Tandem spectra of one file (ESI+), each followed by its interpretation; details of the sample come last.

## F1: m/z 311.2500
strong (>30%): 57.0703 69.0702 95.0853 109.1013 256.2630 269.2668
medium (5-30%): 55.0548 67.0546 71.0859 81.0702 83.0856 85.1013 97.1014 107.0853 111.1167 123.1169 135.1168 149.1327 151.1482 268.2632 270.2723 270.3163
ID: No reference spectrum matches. No formula scored well. By mass alone: 151.1482 C11H19+, 149.1327 C11H17+, 135.1168 C10H15+, 123.1169 C9H15+, 111.1167 C8H15+, 109.1013 C8H13+, 107.0853 C8H11+, 97.1014 C7H13+, 95.0853 C7H11+, 85.1013 C6H13+, 83.0856 C6H11+, 81.0702 C6H9+, 71.0859 C5H11+, 69.0702 C5H9+, 67.0546 C5H7+, 57.0703 C4H9+, 55.0548 C4H7+. It comes off at 457 s.

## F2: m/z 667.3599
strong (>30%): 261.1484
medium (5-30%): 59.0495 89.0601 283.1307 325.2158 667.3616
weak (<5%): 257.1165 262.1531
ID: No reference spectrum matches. No formula scored well. By mass alone: 89.0601 C4H9O2+, 59.0495 C3H7O+. It comes off at 465 s.

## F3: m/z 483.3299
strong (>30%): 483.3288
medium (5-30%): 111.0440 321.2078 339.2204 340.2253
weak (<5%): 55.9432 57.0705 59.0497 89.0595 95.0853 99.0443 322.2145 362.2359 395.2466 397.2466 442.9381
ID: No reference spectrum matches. No formula scored well. By mass alone: 111.0440 C6H7O2+, 99.0443 C5H7O2+, 95.0853 C7H11+, 89.0595 C4H9O2+, 59.0497 C3H7O+. It comes off at 476 s.

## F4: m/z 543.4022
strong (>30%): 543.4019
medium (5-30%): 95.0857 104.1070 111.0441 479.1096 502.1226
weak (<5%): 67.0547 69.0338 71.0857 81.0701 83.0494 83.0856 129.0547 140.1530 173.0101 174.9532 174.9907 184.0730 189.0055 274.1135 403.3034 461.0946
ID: Tentative composition C32H56NaO5+. Another ion of the same compound would help confirm this. It comes off at 494 s.

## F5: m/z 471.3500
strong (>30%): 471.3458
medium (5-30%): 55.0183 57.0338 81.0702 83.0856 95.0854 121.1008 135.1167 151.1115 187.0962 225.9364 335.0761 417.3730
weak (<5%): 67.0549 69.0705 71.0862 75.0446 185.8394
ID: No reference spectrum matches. No formula scored well. By mass alone: 151.1115 C10H15O+, 135.1167 C10H15+, 121.1008 C9H13+, 95.0854 C7H11+, 83.0856 C6H11+, 81.0702 C6H9+, 75.0446 C3H7O2+, 57.0338 C3H5O+, 55.0183 C3H3O+. It comes off at 509 s.

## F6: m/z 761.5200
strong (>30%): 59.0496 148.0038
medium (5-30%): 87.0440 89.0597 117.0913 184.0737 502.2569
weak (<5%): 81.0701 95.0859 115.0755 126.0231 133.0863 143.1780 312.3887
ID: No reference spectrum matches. No formula scored well. By mass alone: 117.0913 C6H13O2+, 89.0597 C4H9O2+, 87.0440 C4H7O2+, 59.0496 C3H7O+. It comes off at 528 s.

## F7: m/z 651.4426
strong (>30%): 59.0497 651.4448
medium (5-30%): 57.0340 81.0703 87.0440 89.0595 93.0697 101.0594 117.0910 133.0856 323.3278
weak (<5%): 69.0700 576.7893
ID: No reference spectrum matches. Ranked ion formulas (unconfirmed): C32H63N2O11+ 0.20. By mass alone: 133.0856 C6H13O3+, 117.0910 C6H13O2+, 101.0594 C5H9O2+, 93.0697 C7H9+, 89.0595 C4H9O2+, 87.0440 C4H7O2+, 81.0703 C6H9+, 69.0700 C5H9+, 59.0497 C3H7O+, 57.0340 C3H5O+. It comes off at 533 s.

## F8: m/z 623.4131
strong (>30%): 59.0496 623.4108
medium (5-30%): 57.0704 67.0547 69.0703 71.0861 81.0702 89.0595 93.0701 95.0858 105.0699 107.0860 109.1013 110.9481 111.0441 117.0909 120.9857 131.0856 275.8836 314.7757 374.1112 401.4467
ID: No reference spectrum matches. Ranked ion formulas (unconfirmed): C35H59O9+ 0.17; C33H60NaO9+ 0.10. By mass alone: 131.0856 C10H11+, 117.0909 C6H13O2+, 111.0441 C6H7O2+, 109.1013 C8H13+, 107.0860 C8H11+, 105.0699 C8H9+, 95.0858 C7H11+, 93.0701 C7H9+, 89.0595 C4H9O2+, 81.0702 C6H9+, 71.0861 C5H11+, 69.0703 C5H9+, 67.0547 C5H7+, 59.0496 C3H7O+, 57.0704 C4H9+. It comes off at 536 s.

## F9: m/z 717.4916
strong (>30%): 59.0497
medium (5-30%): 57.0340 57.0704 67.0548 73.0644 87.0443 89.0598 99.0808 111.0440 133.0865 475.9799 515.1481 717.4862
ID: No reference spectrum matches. Ranked ion formulas (unconfirmed): C35H74O12P+ 0.29; C42H69O9+ 0.25; C40H70NaO9+ 0.10. By mass alone: 133.0865 C6H13O3+, 111.0440 C6H7O2+, 99.0808 C6H11O+, 89.0598 C4H9O2+, 87.0443 C4H7O2+, 73.0644 C4H9O+, 67.0548 C5H7+, 59.0497 C3H7O+, 57.0704 C4H9+, 57.0340 C3H5O+. It comes off at 538 s.

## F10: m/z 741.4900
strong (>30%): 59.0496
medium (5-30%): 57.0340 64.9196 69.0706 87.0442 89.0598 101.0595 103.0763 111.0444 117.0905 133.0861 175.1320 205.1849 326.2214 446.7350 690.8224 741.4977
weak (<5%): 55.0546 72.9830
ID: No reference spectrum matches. Ranked ion formulas (unconfirmed): C42H70NaO9+ 0.46. By mass alone: 133.0861 C6H13O3+, 111.0444 C6H7O2+, 101.0595 C5H9O2+, 89.0598 C4H9O2+, 87.0442 C4H7O2+, 59.0496 C3H7O+, 57.0340 C3H5O+. It comes off at 540 s.

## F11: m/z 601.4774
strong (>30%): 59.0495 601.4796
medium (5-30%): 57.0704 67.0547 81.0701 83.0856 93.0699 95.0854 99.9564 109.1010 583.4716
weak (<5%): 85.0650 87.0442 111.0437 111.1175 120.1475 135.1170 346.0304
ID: Likely formula C36H66O5 ([M+Na]+, ion C36H66NaO5+). Confidence 0.79. It comes off at 544 s.
Fragment ions: m/z 57.0704 C4H9+; m/z 59.0495 C3H7O+; m/z 67.0547 C5H7+; m/z 81.0701 C6H9+; m/z 83.0856 C6H11+; m/z 85.0650 C5H9O+; m/z 87.0442 C4H7O2+; m/z 93.0699 C7H9+; m/z 95.0854 C7H11+; m/z 109.1010 C8H13+; m/z 111.0437 C6H7O2+; m/z 111.1175 C8H15+; m/z 135.1170 C10H15+; m/z 583.4716 C36H64NaO4+; m/z 601.4796 C36H66NaO5+ (precursor)
Structure candidates for C36H66O5 [M+Na]+, most likely first: CCCCCC=CCCC(CCCCCCCC(=O)O)OC(CCC=CCCCCC)CCCCCCCC(=O)O (0.08); CCCCCCCCCCCCCC(O)C1CCC(C(O)CCCCCCCCCCCCC2=CC(C)OC2=O)O1 (in silico) (0.05); not listed (0.87)

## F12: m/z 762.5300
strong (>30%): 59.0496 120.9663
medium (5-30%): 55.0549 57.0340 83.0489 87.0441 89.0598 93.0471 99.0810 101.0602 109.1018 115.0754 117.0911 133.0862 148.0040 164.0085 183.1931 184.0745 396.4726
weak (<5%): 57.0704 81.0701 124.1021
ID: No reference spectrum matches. No formula scored well. By mass alone: 133.0862 C6H13O3+, 117.0911 C6H13O2+, 115.0754 C6H11O2+, 101.0602 C5H9O2+, 99.0810 C6H11O+, 89.0598 C4H9O2+, 87.0441 C4H7O2+, 83.0489 C5H7O+, 59.0496 C3H7O+, 57.0340 C3H5O+. It comes off at 553 s.

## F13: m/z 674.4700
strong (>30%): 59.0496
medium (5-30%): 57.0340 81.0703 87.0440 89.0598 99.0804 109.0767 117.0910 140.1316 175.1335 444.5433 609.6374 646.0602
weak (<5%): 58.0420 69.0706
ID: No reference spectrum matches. No formula scored well. By mass alone: 117.0910 C6H13O2+, 99.0804 C6H11O+, 89.0598 C4H9O2+, 87.0440 C4H7O2+, 81.0703 C6H9+, 59.0496 C3H7O+, 57.0340 C3H5O+. It comes off at 559 s.

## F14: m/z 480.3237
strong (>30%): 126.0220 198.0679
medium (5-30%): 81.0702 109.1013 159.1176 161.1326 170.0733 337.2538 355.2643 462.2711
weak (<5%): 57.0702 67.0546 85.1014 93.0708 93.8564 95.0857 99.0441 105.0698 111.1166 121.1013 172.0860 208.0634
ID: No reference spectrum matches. No formula scored well. By mass alone: 161.1326 C12H17+, 109.1013 C8H13+, 81.0702 C6H9+. It comes off at 561 s.

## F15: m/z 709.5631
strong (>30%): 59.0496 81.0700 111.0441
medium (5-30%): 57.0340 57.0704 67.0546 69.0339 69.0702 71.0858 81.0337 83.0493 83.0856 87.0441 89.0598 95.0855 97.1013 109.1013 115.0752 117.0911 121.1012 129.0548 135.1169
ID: Tentative composition C42H77O8+. Confidence 0.70. It comes off at 571 s.
Fragment ions: m/z 57.0340 C3H5O+; m/z 57.0704 C4H9+; m/z 59.0496 C3H7O+; m/z 67.0546 C5H7+; m/z 69.0339 C4H5O+; m/z 69.0702 C5H9+; m/z 71.0858 C5H11+; m/z 81.0337 C5H5O+; m/z 81.0700 C6H9+; m/z 83.0493 C5H7O+; m/z 83.0856 C6H11+; m/z 87.0441 C4H7O2+; m/z 95.0855 C7H11+; m/z 97.1013 C7H13+; m/z 109.1013 C8H13+; m/z 111.0441 C6H7O2+; m/z 115.0752 C6H11O2+; m/z 117.0911 C6H13O2+; m/z 121.1012 C9H13+; m/z 129.0548 C6H9O3+; m/z 135.1169 C10H15+

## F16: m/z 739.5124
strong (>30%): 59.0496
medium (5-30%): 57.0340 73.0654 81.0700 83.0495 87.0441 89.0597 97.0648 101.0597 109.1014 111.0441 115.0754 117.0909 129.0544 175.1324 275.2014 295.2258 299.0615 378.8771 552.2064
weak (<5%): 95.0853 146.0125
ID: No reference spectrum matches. Ranked ion formulas (unconfirmed): C45H71O8+ 0.21; C38H76O11P+ 0.18. By mass alone: 129.0544 C6H9O3+, 117.0909 C6H13O2+, 115.0754 C6H11O2+, 111.0441 C6H7O2+, 109.1014 C8H13+, 101.0597 C5H9O2+, 97.0648 C6H9O+, 89.0597 C4H9O2+, 87.0441 C4H7O2+, 83.0495 C5H7O+, 81.0700 C6H9+, 59.0496 C3H7O+, 57.0340 C3H5O+. It comes off at 572 s.

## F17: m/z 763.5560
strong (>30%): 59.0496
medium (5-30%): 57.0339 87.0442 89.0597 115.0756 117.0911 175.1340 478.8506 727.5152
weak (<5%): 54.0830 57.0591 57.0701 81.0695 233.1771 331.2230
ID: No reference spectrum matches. No formula scored well. By mass alone: 117.0911 C6H13O2+, 115.0756 C6H11O2+, 89.0597 C4H9O2+, 87.0442 C4H7O2+, 59.0496 C3H7O+, 57.0339 C3H5O+. It comes off at 577 s.

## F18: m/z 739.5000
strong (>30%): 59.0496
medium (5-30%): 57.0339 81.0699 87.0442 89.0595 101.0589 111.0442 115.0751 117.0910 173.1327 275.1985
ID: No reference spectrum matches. No formula scored well. By mass alone: 173.1327 C13H17+, 117.0910 C6H13O2+, 115.0751 C6H11O2+, 111.0442 C6H7O2+, 89.0595 C4H9O2+, 87.0442 C4H7O2+, 81.0699 C6H9+, 59.0496 C3H7O+, 57.0339 C3H5O+. It comes off at 580 s.

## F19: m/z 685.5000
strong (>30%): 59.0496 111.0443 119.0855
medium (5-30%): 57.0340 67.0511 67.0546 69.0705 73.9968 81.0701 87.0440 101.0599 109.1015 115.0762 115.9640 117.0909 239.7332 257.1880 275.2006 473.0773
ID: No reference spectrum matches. Ranked ion formulas (unconfirmed): C37H69N2O9+ 0.40; C40H70NaO7+ 0.35. By mass alone: 119.0855 C9H11+, 117.0909 C6H13O2+, 111.0443 C6H7O2+, 109.1015 C8H13+, 101.0599 C5H9O2+, 87.0440 C4H7O2+, 81.0701 C6H9+, 67.0546 C5H7+, 59.0496 C3H7O+, 57.0340 C3H5O+. It comes off at 580 s.

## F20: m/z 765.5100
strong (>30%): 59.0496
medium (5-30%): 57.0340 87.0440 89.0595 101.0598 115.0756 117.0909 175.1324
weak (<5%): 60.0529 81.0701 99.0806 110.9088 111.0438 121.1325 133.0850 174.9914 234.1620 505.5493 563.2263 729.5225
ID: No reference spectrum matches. No formula scored well. By mass alone: 117.0909 C6H13O2+, 115.0756 C6H11O2+, 101.0598 C5H9O2+, 89.0595 C4H9O2+, 87.0440 C4H7O2+, 59.0496 C3H7O+, 57.0340 C3H5O+. It comes off at 583 s.

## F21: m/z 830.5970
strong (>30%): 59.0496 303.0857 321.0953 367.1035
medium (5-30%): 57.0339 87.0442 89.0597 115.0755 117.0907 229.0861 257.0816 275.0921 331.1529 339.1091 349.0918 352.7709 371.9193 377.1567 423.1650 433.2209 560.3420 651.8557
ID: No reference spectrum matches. No formula scored well. By mass alone: 117.0907 C6H13O2+, 115.0755 C6H11O2+, 89.0597 C4H9O2+, 87.0442 C4H7O2+, 59.0496 C3H7O+, 57.0339 C3H5O+. It comes off at 588 s.

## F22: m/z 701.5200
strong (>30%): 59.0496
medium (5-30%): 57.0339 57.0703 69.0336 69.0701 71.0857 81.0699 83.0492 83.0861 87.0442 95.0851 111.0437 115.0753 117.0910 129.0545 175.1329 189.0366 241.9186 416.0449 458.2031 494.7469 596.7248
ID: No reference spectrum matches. Ranked ion formulas (unconfirmed): C39H73O10+ 0.71. Top candidate: [M+H]+ of C39H72O10. If C39H73O10+: main product ions: 175.1329 C9H19O3+, 129.0545 C6H9O3+, 117.0910 C6H13O2+, 115.0753 C6H11O2+, 111.0437 C6H7O2+, 95.0851 C7H11+, 87.0442 C4H7O2+, 83.0861 C6H11+, 83.0492 C5H7O+, 81.0699 C6H9+, 71.0857 C5H11+, 69.0701 C5H9+, 69.0336 C4H5O+, 59.0496 C3H7O+, 57.0703 C4H9+, 57.0339 C3H5O+. It comes off at 597 s.

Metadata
Sample origin: Mus musculus
Acquired on: Q Exactive
Study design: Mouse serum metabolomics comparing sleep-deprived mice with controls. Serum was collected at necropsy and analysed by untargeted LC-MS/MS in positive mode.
This injection: method: C18 reverse phase, positive mode, Q Exactive; material: serum; treatment: control (no sleep deprivation); extract: methanol-water (4:1); health: healthy; strain: C57BL/6N
Dataset: ONR Primary - plasma
